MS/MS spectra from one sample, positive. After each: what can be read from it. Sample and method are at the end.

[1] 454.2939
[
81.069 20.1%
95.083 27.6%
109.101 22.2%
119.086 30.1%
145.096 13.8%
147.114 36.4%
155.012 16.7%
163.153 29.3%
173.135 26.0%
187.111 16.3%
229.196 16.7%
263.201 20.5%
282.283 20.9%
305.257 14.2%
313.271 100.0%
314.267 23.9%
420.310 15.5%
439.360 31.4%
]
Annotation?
Best ion formula, uncertain: C28H40NO4+. Much of the strong signal is not assigned to this ion. Elutes at 284 s.

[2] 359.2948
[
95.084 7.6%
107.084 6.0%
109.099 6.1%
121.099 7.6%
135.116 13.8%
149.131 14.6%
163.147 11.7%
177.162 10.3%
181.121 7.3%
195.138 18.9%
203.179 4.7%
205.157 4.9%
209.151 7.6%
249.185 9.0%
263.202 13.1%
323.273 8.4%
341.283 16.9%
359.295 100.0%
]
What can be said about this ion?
Precursor loses H2O to 341.283, 2 H2O to 323.273. Low-mass fragments fit 163.147 C12H19+, 149.131 C11H17+, 135.116 C10H15+. Formula: undetermined. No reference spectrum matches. Elutes at 305 s.

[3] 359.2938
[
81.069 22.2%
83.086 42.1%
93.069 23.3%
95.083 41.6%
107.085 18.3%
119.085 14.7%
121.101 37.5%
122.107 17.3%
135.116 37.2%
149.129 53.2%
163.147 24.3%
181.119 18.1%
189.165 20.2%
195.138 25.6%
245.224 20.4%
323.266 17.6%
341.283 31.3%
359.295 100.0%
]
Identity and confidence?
Low-mass fragments fit 163.147 C12H19+, 135.116 C10H15+, 119.085 C9H11+, 107.085 C8H11+, 81.069 C6H9+. Formula: undetermined. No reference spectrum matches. Elutes at 305 s.

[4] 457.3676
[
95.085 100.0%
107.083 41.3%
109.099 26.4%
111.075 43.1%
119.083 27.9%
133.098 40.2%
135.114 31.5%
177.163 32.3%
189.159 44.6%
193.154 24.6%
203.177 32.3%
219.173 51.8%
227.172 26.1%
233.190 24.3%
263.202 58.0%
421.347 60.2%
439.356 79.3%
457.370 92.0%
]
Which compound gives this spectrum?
Precursor loses H2O to 439.356. Low-mass fragments fit 95.085 C7H11+. Formula: undetermined. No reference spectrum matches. Elutes at 282 s.

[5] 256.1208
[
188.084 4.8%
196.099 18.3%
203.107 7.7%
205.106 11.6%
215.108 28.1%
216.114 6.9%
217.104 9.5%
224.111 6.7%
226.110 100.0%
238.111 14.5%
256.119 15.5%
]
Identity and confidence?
Precursor loses CH2O to 226.110, C2H4O2 to 196.099. Tentative formulas, best first: C9H22NO5S+ 0.37. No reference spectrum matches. Elutes at 296 s.

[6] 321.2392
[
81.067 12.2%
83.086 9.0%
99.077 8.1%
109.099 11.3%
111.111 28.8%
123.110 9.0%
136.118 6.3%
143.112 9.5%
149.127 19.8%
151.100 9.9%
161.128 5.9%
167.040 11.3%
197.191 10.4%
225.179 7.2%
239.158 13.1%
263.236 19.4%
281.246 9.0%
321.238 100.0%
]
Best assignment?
Best ion formula, uncertain: C18H34NaO3+. A better scan would help confirm this. Elutes at 302 s.

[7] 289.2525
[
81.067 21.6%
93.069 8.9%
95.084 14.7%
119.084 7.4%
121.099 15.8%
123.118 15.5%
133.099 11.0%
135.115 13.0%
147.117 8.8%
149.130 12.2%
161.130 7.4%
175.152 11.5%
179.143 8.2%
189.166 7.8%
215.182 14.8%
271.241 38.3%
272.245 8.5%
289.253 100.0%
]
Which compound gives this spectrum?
Precursor loses H2O to 271.241. Low-mass fragments fit 93.069 C7H9+. Formula: undetermined. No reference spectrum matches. Elutes at 296 s.

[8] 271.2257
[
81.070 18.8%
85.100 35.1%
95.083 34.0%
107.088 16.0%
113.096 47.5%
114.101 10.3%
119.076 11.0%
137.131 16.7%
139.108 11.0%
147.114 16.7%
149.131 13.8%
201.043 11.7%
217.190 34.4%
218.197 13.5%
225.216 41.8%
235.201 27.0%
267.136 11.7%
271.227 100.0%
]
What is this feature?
Formula: undetermined. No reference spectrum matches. Elutes at 294 s.

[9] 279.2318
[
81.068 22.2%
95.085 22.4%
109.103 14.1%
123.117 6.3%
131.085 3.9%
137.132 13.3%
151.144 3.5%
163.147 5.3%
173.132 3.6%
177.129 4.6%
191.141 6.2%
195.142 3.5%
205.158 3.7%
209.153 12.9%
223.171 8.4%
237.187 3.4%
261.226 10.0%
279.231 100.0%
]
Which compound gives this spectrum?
Ion formula C18H31O2+; adduct and structure open. A better scan would help confirm this. Elutes at 289 s.

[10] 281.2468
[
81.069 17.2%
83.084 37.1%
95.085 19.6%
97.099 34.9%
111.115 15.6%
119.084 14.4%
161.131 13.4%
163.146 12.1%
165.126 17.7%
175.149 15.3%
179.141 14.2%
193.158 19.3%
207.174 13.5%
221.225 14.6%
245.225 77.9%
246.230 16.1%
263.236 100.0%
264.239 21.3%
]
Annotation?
C18H33O2+; most likely C18H32O2 as [M+H]+. No structure assigned. Class: Fatty Acyls. Elutes at 303 s.
Fragment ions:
- m/z 81.069 C6H9+
- m/z 95.085 C7H11+ (loss of C11H22O2)
- m/z 119.084 C9H11+ (loss of C9H22O2)
- m/z 165.126 C11H17O+ (loss of C7H16O)
- m/z 179.141 C12H19O+ (loss of C6H14O)
- m/z 193.158 C13H21O+ (loss of C5H12O)
- m/z 207.174 C14H23O+ (loss of C4H10O)
- m/z 221.225 C16H29+ (loss of C2H4O2)
- m/z 245.225 C18H29+ (loss of 2 H2O)
- m/z 263.236 C18H31O+ (loss of H2O)

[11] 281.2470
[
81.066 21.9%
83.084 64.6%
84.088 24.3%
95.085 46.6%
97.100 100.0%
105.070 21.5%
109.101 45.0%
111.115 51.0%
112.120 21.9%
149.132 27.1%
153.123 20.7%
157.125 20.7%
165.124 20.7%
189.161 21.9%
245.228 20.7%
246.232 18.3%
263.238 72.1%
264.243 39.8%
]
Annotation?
Ion formula C18H33O2+; adduct and structure open. A better scan would help confirm this. Elutes at 301 s.

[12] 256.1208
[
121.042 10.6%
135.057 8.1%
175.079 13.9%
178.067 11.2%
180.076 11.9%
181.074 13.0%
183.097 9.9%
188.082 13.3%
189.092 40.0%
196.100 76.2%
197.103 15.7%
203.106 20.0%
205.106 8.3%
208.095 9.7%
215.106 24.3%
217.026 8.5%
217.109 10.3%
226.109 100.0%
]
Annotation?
Precursor loses CH2O to 226.109, C2H4O2 to 196.100. Formula: undetermined. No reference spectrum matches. Elutes at 296 s.

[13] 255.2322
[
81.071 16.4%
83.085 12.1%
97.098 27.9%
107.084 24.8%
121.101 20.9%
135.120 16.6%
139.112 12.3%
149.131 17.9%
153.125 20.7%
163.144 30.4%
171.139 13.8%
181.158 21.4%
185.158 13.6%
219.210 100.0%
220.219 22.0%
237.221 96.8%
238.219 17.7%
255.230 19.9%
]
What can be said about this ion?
Ion formula C16H31O2+; adduct and structure open. A better scan would help confirm this. Elutes at 282 s.

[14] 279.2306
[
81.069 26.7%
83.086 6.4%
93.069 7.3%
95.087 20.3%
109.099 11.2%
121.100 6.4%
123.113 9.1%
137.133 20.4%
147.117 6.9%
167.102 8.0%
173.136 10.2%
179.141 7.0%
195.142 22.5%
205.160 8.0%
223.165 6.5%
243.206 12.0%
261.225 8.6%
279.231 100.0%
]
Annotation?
Best ion formula, uncertain: C18H31O2+. Elutes at 288 s.

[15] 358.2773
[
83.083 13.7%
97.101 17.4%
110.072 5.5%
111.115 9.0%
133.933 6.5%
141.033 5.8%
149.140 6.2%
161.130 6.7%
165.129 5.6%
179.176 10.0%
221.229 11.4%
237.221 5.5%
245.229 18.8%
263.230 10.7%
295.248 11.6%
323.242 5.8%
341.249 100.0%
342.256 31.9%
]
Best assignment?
Best ion formula, uncertain: C20H40NO2S+. Elutes at 285 s.
Fragment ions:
- m/z 97.101 C7H13+
- m/z 111.115 C8H15+
- m/z 245.229 C15H33S+ (loss of C5H7NO2)
- m/z 341.249 C20H37O2S+ (loss of NH3)

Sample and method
Species: Homo sapiens
Instrument: maXis
Material: feces
Clinical group: liver cirrhosis
Method: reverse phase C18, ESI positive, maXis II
Extract: methanol-water (1:1)
Dataset: twin study
Keywords: fecal, NAFLD, twins
Accession: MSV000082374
